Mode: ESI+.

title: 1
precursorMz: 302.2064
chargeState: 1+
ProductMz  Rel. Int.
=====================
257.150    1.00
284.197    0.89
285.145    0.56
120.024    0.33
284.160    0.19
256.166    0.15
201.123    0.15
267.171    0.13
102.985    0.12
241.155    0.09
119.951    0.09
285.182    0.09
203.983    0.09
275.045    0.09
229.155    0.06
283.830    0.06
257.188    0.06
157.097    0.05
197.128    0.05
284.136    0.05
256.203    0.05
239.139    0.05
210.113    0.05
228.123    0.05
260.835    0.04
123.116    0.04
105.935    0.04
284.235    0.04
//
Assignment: C14H28N3O4+; most likely C14H27N3O4 as [M+H]+. No structure assigned. Estimated probability 0.81. RT = 10.2 min.
Assigned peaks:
m/z 285.182 C14H25N2O4+ (loss of NH3)
m/z 284.197 C14H26N3O3+ (loss of H2O)
m/z 267.171 C14H23N2O3+ (loss of H2O + NH3)
m/z 257.188 C13H25N2O3+ (loss of CH3NO)
m/z 257.150 C12H21N2O4+ (loss of C2H7N)
m/z 256.203 C13H26N3O2+ (loss of CH2O2)
m/z 256.166 C12H22N3O3+ (loss of C2H6O)
m/z 241.155 C12H21N2O3+ (loss of C2H7NO)
m/z 239.139 C12H19N2O3+ (loss of C2H9NO)
m/z 229.155 C11H21N2O3+ (loss of C3H7NO)
m/z 228.123 C11H18NO4+ (loss of C3H10N2)
m/z 210.113 C11H16NO3+ (loss of C3H12N2O)
m/z 201.123 C9H17N2O3+
m/z 197.128 C10H17N2O2+
m/z 157.097 C7H13N2O2+

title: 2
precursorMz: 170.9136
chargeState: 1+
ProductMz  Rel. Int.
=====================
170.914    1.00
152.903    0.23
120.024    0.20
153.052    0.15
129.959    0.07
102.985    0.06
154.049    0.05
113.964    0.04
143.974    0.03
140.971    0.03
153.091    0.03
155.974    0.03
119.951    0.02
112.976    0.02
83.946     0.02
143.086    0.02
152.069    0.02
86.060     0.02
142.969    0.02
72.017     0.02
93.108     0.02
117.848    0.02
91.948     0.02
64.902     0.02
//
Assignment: Losses from the precursor: H2O to 152.903. RT = 10.3 min

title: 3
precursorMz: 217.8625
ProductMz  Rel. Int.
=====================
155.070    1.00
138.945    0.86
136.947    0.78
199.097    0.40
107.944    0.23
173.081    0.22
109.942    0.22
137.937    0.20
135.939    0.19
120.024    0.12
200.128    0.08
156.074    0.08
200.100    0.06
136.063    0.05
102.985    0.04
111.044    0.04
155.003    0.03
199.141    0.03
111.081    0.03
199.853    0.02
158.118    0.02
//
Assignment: Likely inorganic or metal-containing ion. Estimated probability 0.80. RT = 10.3 min

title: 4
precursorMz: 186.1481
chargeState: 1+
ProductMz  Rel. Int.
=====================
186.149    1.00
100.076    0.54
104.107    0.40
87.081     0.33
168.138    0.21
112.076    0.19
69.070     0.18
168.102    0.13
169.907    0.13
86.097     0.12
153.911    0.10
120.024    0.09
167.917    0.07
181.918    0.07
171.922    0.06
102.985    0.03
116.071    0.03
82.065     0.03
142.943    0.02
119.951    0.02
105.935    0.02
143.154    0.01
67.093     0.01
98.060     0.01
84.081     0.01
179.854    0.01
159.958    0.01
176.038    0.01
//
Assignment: C10H20NO2+; most likely C10H19NO2 as [M+H]+. No structure assigned. Estimated probability 0.81. RT = 10.4 min.
Assigned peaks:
m/z 186.149 C10H20NO2+ (precursor)
m/z 168.138 C10H18NO+ (loss of H2O)
m/z 116.071 C5H10NO2+ (loss of C5H10)
m/z 112.076 C6H10NO+ (loss of C4H10O)
m/z 104.107 C5H14NO+ (loss of C5H6O)
m/z 100.076 C5H10NO+ (loss of C5H10O)
m/z 87.081 C5H11O+ (loss of C5H9NO)
m/z 86.097 C5H12N+
m/z 82.065 C5H8N+
m/z 69.070 C5H9+

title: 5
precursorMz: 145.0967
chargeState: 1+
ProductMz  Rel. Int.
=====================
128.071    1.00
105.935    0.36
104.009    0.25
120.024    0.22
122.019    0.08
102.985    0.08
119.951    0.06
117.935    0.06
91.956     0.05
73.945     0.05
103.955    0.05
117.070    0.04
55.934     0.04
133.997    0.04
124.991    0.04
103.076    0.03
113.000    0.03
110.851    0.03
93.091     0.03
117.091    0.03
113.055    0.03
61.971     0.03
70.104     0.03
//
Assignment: C6H13N2O2+; most likely C6H12N2O2 as [M+H]+. No structure assigned. Estimated probability 0.72. RT = 10.8 min.
Chance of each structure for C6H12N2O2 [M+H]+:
Adipamide, NC(=O)CCCCC(N)=O, p=0.15
3-methylpentanediamide, CC(CC(N)=O)CC(N)=O, p=0.03
other, p=0.82
Assigned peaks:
m/z 128.071 C6H10NO2+ (loss of NH3)

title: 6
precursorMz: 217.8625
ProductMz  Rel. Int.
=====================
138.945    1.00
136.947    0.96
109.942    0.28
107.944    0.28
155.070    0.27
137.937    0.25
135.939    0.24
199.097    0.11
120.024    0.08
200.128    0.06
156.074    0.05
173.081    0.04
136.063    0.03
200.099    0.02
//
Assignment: Likely inorganic or metal-containing ion. Estimated probability 0.80. RT = 10.9 min

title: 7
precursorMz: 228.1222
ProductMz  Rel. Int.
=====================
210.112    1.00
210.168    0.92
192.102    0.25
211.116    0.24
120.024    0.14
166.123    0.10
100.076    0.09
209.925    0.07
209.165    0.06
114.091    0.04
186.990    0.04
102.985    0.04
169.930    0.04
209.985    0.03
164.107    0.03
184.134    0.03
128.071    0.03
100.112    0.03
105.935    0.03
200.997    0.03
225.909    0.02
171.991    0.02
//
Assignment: C11H18NO4+; most likely C11H17NO4 as [M+H]+. No structure assigned. RT = 11.0 min

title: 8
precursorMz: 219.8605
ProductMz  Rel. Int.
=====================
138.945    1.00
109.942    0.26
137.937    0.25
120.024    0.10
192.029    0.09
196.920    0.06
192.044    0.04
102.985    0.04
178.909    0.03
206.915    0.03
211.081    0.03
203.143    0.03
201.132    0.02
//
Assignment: Likely inorganic or metal-containing ion. Estimated probability 0.80. RT = 11.2 min

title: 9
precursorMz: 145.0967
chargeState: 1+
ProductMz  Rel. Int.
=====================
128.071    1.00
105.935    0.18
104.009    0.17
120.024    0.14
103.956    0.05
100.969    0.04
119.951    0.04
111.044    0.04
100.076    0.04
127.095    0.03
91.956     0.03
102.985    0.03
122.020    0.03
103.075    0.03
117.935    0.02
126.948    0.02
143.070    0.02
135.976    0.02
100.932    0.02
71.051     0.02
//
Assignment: C6H13N2O2+; most likely C6H12N2O2 as [M+H]+. No structure assigned. Estimated probability 0.71. RT = 11.3 min.
Chance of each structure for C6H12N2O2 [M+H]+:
Adipamide, NC(=O)CCCCC(N)=O, p=0.15
3-methylpentanediamide, CC(CC(N)=O)CC(N)=O, p=0.03
other, p=0.82
Assigned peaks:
m/z 128.071 C6H10NO2+ (loss of NH3)

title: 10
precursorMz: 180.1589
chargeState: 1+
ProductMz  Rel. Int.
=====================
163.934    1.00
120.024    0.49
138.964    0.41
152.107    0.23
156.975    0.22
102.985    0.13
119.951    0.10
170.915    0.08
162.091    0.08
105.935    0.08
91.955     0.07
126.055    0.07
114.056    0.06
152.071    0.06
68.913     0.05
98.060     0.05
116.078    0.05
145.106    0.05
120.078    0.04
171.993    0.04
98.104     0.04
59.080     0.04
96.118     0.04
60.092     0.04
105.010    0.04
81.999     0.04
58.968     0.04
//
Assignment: Not annotated. RT = 11.3 min

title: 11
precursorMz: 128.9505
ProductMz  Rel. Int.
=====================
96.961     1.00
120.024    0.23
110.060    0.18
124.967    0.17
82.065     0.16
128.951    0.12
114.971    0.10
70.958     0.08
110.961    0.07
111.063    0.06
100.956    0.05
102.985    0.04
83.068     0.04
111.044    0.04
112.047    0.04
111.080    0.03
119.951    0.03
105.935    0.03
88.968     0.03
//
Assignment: C2H3Cl2O2+; most likely C2H2Cl2O2 as [M+H]+. No structure assigned. RT = 11.4 min

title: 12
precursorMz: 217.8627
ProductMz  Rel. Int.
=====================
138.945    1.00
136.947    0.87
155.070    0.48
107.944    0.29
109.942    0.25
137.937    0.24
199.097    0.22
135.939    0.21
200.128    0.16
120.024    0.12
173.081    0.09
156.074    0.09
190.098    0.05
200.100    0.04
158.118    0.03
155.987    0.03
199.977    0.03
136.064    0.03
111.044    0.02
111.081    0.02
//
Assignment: Likely inorganic or metal-containing ion. Estimated probability 0.80. RT = 11.4 min

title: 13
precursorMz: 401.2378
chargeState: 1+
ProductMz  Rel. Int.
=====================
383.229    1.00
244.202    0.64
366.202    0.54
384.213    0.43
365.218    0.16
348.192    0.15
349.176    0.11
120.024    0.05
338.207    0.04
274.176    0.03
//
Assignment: Losses from the precursor: NH3 to 384.213, H2O to 383.229, H2O + NH3 to 366.202, 2 H2O to 365.218. Ranked ion formulas (unconfirmed): C18H33N4O6+, score 0.76; C16H34N4NaO6+, score 0.13. Top candidate: [M+H]+ of C18H32N4O6. If C18H33N4O6+: fragments: 384.213 C18H30N3O6+, 383.229 C18H31N4O5+, 366.202 C18H28N3O5+, 365.218 C18H29N4O4+, 348.192 C18H26N3O4+, 244.202 C12H26N3O2+. RT = 11.4 min

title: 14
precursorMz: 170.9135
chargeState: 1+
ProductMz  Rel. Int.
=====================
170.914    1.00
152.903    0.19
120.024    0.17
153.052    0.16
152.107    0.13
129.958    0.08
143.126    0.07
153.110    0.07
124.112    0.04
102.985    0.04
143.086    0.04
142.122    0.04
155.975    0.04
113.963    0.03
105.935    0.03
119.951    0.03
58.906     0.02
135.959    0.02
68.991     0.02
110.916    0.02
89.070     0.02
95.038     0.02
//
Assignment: Losses from the precursor: H2O to 152.903. RT = 11.5 min

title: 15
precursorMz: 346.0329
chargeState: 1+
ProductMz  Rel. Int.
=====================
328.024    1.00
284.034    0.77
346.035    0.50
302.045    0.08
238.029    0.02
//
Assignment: Losses from the precursor: H2O to 328.024. Ranked ion formulas (unconfirmed): C11H12N3O8S+, score 0.63. Top candidate: [M+H]+ of C11H11N3O8S. If C11H12N3O8S+: peaks explained: 328.024 C11H10N3O7S+, 302.045 C10H12N3O6S+, 284.034 C10H10N3O5S+. RT = 11.8 min

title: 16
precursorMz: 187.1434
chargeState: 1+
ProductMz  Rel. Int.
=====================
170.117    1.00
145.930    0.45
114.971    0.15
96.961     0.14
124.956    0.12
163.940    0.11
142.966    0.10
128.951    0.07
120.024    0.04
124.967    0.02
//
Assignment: Best ion formula, uncertain: C9H19N2O2+. Estimated probability 0.68. RT = 12.0 min.
Assigned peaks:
m/z 170.117 C9H16NO2+ (loss of NH3)

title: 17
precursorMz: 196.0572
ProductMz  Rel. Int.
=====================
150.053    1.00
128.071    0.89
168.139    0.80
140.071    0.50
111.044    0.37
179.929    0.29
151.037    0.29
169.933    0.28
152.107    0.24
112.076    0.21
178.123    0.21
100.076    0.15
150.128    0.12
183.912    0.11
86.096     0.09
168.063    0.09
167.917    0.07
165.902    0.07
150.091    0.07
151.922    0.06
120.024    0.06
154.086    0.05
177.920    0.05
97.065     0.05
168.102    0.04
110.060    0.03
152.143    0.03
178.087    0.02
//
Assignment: Best ion formula, uncertain: C7H11NNaO4+. This ion alone may not settle the call. Estimated probability 0.74. RT = 12.0 min.
Assigned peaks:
m/z 168.063 C6H11NNaO3+ (loss of CO)
m/z 151.037 C6H8NaO3+ (loss of CH3NO)
m/z 150.053 C6H9NNaO2+ (loss of CH2O2)
m/z 128.071 C6H10NO2+ (loss of CHNaO2)
m/z 112.076 C6H10NO+ (loss of CHNaO3)
m/z 111.044 C6H7O2+ (loss of CH4NNaO2)
m/z 100.076 C5H10NO+ (loss of C2HNaO3)
m/z 97.065 C6H9O+ (loss of CH2NNaO3)

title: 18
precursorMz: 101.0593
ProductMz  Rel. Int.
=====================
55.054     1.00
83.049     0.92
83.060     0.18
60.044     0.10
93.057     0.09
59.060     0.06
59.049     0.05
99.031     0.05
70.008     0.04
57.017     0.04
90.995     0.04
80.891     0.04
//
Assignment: Best ion formula, uncertain: C5H9O2+. The call may need more than this one scan. Estimated probability 0.75. RT = 12.2 min.
Chance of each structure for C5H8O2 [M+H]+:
Gamma-Valerolactone, CC1CCC(=O)O1, p=0.17
4-ethyloxetan-2-one, CCC1CC(=O)O1, p=0.03
5-valerolactone, O=C1CCCCO1, p=0.03
other, p=0.77
Assigned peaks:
m/z 83.049 C5H7O+ (loss of H2O)
m/z 59.049 C3H7O+ (loss of C2H2O)
m/z 55.054 C4H7+ (loss of CH2O2)

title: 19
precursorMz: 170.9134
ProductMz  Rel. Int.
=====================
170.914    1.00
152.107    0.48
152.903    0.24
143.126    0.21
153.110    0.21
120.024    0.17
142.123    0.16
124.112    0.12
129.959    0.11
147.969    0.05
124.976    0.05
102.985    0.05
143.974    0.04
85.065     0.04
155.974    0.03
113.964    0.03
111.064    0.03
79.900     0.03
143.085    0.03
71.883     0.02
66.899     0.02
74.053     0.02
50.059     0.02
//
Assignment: Losses from the precursor: H2O to 152.903. RT = 12.3 min

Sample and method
Source given for the study: environmental samples
Instrument: LTQ Orbitrap Velos Pro
Sample: treatment: DBNPA biocide; microcosm type: abiotic; health: hydraulic fracturing impacted; setting: Alex Branch stream; material: stream water; time: day 0
Dataset: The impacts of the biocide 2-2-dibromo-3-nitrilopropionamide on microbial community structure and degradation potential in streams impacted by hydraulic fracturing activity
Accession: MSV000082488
